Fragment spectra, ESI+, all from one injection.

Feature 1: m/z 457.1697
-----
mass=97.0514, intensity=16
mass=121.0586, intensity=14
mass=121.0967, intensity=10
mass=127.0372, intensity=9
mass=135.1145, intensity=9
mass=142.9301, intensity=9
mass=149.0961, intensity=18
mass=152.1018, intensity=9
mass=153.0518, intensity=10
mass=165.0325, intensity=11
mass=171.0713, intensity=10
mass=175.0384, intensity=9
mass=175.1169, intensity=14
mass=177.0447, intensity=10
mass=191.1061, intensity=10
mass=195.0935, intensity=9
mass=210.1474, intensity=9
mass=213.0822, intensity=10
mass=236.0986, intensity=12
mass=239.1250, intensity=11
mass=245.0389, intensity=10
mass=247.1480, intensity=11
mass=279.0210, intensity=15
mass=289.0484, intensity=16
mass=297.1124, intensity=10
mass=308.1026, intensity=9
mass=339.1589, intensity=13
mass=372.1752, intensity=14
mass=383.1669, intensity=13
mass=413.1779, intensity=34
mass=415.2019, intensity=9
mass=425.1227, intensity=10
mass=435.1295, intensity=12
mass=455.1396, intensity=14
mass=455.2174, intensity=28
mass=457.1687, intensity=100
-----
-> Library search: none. No confident formula. Precursor loses CO2 to 413.1779, C2H2O3 to 383.1669. Elutes at 1.9 min.

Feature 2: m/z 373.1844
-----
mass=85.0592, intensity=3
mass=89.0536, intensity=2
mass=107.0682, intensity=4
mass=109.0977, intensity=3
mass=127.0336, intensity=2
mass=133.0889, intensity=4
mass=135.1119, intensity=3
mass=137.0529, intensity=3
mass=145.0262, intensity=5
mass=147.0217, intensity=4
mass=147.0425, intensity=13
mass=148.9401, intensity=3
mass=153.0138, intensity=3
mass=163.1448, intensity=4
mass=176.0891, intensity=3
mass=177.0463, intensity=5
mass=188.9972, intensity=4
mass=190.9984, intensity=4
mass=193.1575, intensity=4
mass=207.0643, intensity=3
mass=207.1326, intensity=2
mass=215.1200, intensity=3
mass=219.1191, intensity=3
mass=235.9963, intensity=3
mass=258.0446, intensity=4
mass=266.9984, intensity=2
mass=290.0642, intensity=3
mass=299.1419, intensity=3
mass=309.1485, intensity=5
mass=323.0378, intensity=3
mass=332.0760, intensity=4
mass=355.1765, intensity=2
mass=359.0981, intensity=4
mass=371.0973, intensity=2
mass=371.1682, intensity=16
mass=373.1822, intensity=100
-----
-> Ion formula probably C18H29O8+. This spectrum alone may not be enough to confirm it. Elutes at 1.7 min.

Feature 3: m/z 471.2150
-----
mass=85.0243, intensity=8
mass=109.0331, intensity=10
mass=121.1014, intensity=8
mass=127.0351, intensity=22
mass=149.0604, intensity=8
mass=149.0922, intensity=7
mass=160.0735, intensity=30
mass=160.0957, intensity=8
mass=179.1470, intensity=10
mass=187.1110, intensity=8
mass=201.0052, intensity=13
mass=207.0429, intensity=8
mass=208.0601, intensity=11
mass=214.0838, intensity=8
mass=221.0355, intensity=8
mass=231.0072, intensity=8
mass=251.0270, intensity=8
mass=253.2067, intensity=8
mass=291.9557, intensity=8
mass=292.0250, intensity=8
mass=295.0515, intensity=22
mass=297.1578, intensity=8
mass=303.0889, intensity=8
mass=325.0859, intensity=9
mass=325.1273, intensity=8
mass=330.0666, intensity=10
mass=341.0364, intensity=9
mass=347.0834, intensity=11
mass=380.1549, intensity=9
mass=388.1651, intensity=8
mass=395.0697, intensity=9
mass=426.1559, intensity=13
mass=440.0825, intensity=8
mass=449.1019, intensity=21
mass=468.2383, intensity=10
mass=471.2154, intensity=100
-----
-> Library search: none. No confident formula. Precursor loses C2H7N to 426.1559. Low-mass fragments fit 121.1014 C9H13+. Elutes at 2.4 min.

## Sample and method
Sample origin: Citrus sinensis
Acquired on: maXis 4G
Study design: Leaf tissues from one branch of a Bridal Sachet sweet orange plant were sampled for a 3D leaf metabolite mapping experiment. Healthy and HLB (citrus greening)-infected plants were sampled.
Extract: ethanol (100%)
Material: leaf
Study: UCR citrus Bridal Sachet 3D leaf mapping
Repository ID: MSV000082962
